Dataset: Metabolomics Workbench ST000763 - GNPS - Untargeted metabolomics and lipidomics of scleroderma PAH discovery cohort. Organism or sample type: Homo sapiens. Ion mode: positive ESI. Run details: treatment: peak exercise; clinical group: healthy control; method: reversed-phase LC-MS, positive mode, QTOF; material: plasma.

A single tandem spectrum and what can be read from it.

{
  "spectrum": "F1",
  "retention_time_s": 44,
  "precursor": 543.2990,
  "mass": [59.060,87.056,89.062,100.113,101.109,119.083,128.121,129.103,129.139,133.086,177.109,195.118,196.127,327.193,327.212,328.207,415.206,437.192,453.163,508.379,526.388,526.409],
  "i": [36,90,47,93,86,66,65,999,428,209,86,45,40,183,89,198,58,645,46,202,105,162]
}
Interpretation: Low-mass fragments fit 129.139 C7H17N2+, 129.103 C6H13N2O+, 87.056 C3H7N2O+.
